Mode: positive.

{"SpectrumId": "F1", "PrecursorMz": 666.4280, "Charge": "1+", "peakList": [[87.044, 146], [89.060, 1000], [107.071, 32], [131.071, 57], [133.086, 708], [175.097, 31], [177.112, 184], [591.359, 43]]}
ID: Likely formula C29H60O15 ([M+NH4]+, ion C29H64NO15+). (p = 0.83). It comes off at 5.0 min.
Ranked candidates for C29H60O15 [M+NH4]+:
- COCCOCCOCCOCCOCCOCCOCCOCCOCCOCCOCCOCCOCCOCCO 0.16
- OCCOCCOCCOCCOCCOCCOCCCOCCOCCOCCOCCOCCOCCOCCO (in silico) 0.06
- not listed 0.78
Peaks:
- 87.044 C4H7O2+
- 89.060 C4H9O2+
- 131.071 C6H11O3+
- 133.086 C6H13O3+
- 177.112 C8H17O4+
- 591.359 C26H55O14+ (loss of C3H9NO)

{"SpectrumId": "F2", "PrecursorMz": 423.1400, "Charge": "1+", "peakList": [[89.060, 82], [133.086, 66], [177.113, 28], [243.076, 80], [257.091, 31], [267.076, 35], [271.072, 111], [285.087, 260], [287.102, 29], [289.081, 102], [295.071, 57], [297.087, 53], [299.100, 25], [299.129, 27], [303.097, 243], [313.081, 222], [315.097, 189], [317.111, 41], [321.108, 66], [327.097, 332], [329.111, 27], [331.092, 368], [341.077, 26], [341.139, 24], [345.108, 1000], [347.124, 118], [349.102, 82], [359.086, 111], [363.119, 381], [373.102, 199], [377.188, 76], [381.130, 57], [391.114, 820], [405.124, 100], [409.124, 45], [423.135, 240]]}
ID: Likely formula C19H22N2O9 ([M+H]+, ion C19H23N2O9+). (p = 0.75). It comes off at 5.1 min.
Peaks:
- 89.060 C4H9O2+
- 133.086 C6H13O3+
- 243.076 C13H11N2O3+ (loss of C6H12O6)
- 271.072 C14H11N2O4+ (loss of C5H12O5)
- 285.087 C15H13N2O4+ (loss of C4H10O5)
- 289.081 C14H13N2O5+ (loss of C5H10O4)
- 295.071 C16H11N2O4+ (loss of C3H12O5)
- 297.087 C16H13N2O4+ (loss of C3H10O5)
- 303.097 C15H15N2O5+ (loss of C4H8O4)
- 313.081 C16H13N2O5+ (loss of C3H10O4)
- 315.097 C16H15N2O5+ (loss of C3H8O4)
- 321.108 C15H17N2O6+ (loss of C4H6O3)
- 327.097 C17H15N2O5+ (loss of C2H8O4)
- 331.092 C16H15N2O6+ (loss of C3H8O3)
- 345.108 C17H17N2O6+ (loss of C2H6O3)
- 347.124 C17H19N2O6+ (loss of C2H4O3)
- 349.102 C16H17N2O7+ (loss of C3H6O2)
- 359.086 C17H15N2O7+ (loss of C2H8O2)
- 363.119 C17H19N2O7+ (loss of C2H4O2)
- 373.102 C18H17N2O7+ (loss of CH6O2)
- 381.130 C17H21N2O8+ (loss of C2H2O)
- 391.114 C18H19N2O8+ (loss of CH4O)
- 409.124 C18H21N2O9+ (loss of CH2)
- 423.135 C19H23N2O9+ (precursor)

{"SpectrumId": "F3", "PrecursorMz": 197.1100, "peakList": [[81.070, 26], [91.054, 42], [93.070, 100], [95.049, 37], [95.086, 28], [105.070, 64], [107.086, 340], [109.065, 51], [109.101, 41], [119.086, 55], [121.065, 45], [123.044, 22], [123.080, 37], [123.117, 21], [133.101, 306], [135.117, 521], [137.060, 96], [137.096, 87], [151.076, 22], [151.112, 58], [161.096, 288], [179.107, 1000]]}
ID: By mass alone: 135.117 C10H15+, 133.101 C10H13+, 119.086 C9H11+, 107.086 C8H11+, 105.070 C8H9+, 93.070 C7H9+. No confident formula. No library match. It comes off at 5.0 min.

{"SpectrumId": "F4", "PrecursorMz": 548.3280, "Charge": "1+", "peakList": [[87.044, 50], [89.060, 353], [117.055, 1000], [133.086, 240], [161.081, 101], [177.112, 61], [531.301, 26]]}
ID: [M+NH4]+ of C23H46O13, probably COC(=O)COCCOCCOCCOCCOCCOCCOCCOCCOCCOCCO. Class: Carboxylic acids and derivatives. (p = 0.73). It comes off at 4.9 min.
Ranked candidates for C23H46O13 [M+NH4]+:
- COC(=O)COCCOCCOCCOCCOCCOCCOCCOCCOCCOCCO 0.73
- O=C(O)CCOCCOCCOCCOCCOCCOCCOCCOCCOCCOCCO 0.04
- not listed 0.23
Peaks:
- 87.044 C4H7O2+
- 89.060 C4H9O2+ from *CCOCCO
- 117.055 C5H9O3+
- 133.086 C6H13O3+ from *CCOCCOCCO
- 161.081 C7H13O4+
- 177.112 C8H17O4+ from *CCOCCOCCOCCO

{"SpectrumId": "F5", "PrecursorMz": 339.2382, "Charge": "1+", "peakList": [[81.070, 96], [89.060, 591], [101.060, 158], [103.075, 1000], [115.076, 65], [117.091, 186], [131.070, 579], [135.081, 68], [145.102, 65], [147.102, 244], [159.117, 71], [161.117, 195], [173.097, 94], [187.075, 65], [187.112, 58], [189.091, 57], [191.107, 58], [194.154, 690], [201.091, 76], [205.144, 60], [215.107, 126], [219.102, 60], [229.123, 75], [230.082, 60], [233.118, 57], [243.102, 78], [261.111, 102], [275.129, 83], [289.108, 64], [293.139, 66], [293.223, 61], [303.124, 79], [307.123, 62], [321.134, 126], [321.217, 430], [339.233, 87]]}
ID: Likely formula C16H34O7 ([M+H]+, ion C16H35O7+). (p = 0.90). It comes off at 5.0 min.
Peaks:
- 81.070 C6H9+
- 89.060 C4H9O2+
- 101.060 C5H9O2+
- 103.075 C5H11O2+
- 115.076 C6H11O2+
- 117.091 C6H13O2+
- 131.070 C6H11O3+
- 135.081 C9H11O+
- 145.102 C11H13+ (loss of C5H22O7)
- 147.102 C7H15O3+ (loss of C9H20O4)
- 159.117 C12H15+ (loss of C4H20O7)
- 161.117 C8H17O3+ (loss of C8H18O4)
- 173.097 C12H13O+ (loss of C4H22O6)
- 205.144 C10H21O4+ (loss of C6H14O3)

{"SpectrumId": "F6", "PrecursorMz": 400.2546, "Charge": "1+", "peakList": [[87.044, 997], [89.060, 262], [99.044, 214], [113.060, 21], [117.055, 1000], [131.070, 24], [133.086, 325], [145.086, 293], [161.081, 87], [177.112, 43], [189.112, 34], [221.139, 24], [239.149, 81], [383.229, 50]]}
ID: Likely formula C17H34O9 ([M+NH4]+, ion C17H38NO9+). (p = 0.80). It comes off at 5.0 min.
Peaks:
- 87.044 C4H7O2+
- 89.060 C4H9O2+
- 99.044 C5H7O2+
- 117.055 C5H9O3+
- 133.086 C6H13O3+
- 145.086 C7H13O3+
- 161.081 C7H13O4+
- 177.112 C8H17O4+
- 239.149 C10H23O6+ (loss of C7H15NO3)
- 383.229 C17H35O9+ (loss of NH3)

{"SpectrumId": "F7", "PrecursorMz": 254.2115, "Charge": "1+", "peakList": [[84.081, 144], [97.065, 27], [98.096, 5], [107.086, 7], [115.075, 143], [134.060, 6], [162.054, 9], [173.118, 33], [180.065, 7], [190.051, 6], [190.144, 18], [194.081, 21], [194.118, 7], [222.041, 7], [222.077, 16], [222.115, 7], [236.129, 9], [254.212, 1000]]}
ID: Ion formula probably C15H28NO2+. (p = 0.86). It comes off at 5.0 min.
Peaks:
- 84.081 C5H10N+ (loss of C10H18O2)
- 97.065 C6H9O+ (loss of C9H19NO)
- 107.086 C8H11+ (loss of C7H17NO2)
- 115.075 C6H11O2+ (loss of C9H17N)
- 254.212 C15H28NO2+ (precursor)

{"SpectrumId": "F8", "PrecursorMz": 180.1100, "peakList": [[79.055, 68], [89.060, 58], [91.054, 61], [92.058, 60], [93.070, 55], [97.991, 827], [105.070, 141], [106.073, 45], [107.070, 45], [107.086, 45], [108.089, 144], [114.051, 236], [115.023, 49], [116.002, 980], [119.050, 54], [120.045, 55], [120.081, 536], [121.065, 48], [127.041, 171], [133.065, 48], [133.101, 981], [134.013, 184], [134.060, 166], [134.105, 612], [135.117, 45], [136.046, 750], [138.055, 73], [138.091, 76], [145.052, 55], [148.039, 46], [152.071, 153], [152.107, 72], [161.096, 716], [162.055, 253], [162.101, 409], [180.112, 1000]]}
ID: Precursor loses CH2O2 to 134.105. No confident formula. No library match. It comes off at 5.0 min.

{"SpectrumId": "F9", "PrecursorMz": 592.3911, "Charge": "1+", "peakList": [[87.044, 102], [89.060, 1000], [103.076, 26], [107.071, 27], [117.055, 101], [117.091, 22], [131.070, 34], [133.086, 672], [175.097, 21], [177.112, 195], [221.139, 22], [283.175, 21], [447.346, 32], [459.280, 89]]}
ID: Likely formula C26H54O13 ([M+NH4]+, ion C26H58NO13+). Class: Organooxygen compounds. (p = 0.76). It comes off at 5.1 min.
Ranked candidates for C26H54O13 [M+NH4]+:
- CCOCCOCCOCCOCCOCCOCCOCCOCCOCCOCCOCCOCCO 0.30
- OCCOCCOCCOCCOCCOCCCCOCCOCCOCCOCCOCCOCCO 0.05
- not listed 0.65
Peaks:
- 87.044 C4H7O2+
- 89.060 C4H9O2+
- 117.055 C5H9O3+
- 133.086 C6H13O3+
- 177.112 C8H17O4+
- 459.280 C20H43O11+ (loss of C6H15NO2)

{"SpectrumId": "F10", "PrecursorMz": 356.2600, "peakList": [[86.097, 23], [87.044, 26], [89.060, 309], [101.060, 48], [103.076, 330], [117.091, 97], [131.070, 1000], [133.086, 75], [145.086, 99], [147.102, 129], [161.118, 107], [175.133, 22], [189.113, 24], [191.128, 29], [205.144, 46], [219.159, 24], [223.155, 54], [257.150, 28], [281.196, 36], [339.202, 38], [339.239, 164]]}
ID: By mass alone: 147.102 C7H15O3+, 145.086 C7H13O3+, 133.086 C6H13O3+, 131.070 C6H11O3+, 117.091 C6H13O2+, 103.076 C5H11O2+, 89.060 C4H9O2+. No confident formula. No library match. It comes off at 5.0 min.

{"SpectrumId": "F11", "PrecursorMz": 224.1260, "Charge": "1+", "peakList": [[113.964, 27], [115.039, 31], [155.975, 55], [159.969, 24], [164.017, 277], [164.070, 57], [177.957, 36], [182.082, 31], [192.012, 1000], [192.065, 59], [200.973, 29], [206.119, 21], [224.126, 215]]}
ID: Reads as inorganic or metal-containing ion. This scan alone may not settle the call. (p = 0.78). It comes off at 5.0 min.

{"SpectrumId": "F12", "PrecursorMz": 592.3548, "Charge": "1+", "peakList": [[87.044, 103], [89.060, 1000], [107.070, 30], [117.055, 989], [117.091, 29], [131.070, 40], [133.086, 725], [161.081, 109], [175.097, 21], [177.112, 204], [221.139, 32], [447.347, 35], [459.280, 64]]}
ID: [M+NH4]+ of C25H50O14, probably COC(=O)COCCOCCOCCOCCOCCOCCOCCOCCOCCOCCOCCO. Class: Carboxylic acids and derivatives. (p = 0.73). It comes off at 5.1 min.
Ranked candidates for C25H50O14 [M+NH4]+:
- COC(=O)COCCOCCOCCOCCOCCOCCOCCOCCOCCOCCOCCO 0.73
- not listed 0.27
Peaks:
- 87.044 C4H7O2+
- 89.060 C4H9O2+ from *CCOCCO
- 117.055 C5H9O3+
- 131.070 C6H11O3+
- 133.086 C6H13O3+ from *CCOCCOCCO
- 161.081 C7H13O4+
- 177.112 C8H17O4+ from *CCOCCOCCOCCO
- 459.280 C20H43O11+ (loss of C5H11NO3)

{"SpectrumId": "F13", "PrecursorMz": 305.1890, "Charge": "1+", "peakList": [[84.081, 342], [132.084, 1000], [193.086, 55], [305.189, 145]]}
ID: By mass alone: 84.081 C5H10N+. Formula candidates: C14H29N2O3S+ 0.15. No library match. It comes off at 5.1 min.

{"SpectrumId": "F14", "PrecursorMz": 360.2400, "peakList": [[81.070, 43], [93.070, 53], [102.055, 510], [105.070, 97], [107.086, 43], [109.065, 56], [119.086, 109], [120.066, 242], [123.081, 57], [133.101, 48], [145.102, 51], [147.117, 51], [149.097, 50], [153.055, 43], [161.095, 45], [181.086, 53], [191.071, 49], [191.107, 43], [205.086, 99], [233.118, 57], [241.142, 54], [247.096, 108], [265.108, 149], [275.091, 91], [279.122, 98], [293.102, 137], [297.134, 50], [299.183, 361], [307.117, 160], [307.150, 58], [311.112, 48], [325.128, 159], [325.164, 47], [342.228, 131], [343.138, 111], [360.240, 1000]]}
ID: Likely formula C18H33NO6 ([M+H]+, ion C18H34NO6+). It comes off at 5.1 min.

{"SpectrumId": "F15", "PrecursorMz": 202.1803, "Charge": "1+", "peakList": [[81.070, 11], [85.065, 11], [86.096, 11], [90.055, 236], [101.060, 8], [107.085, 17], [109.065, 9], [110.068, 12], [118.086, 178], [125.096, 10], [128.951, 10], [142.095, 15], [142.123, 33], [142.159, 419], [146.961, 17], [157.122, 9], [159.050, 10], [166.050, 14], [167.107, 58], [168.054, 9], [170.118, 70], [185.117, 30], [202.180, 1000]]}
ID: Tentatively CCCCCC(CC)NC(C)C(=O)O or a related isomer (C11H23NO2, [M+H]+). (p = 0.54). It comes off at 5.1 min.
Ranked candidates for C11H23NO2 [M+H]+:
- CCCCCC(CC)NC(C)C(=O)O 0.31
- 3-methyl-2-(3-methylpentan-2-ylamino)butanoic acid, CCC(C)C(C)NC(C(=O)O)C(C)C 0.05
- not listed 0.64
Peaks:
- 90.055 C3H8NO2+ (loss of C8H16)
- 107.085 C8H11+ (loss of C3H13NO2)
- 118.086 C5H12NO2+ (loss of C6H12)
- 142.123 C8H16NO+ (loss of C3H8O)
- 142.159 C9H20N+ (loss of C2H4O2)
- 202.180 C11H24NO2+ (precursor)

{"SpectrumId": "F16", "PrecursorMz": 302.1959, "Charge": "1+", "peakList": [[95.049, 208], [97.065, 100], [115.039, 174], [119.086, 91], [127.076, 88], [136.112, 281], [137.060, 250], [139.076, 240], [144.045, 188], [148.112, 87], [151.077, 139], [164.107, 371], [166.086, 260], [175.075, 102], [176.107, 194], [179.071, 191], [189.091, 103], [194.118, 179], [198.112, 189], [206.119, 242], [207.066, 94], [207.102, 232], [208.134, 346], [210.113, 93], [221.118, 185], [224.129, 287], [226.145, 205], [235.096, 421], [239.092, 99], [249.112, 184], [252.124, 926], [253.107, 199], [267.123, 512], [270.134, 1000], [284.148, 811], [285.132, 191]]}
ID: Composition C15H28NO5+; not identified further. This scan alone may not settle the call. It comes off at 5.0 min.

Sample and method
Sample origin: Pseudo-nitzschia delicatissima
Acquired on: Q-Exactive
Extract: filtered (DOM)
Material: culture dissolved organic matter
Study: Pseudonitzschia Metabolomes
Repository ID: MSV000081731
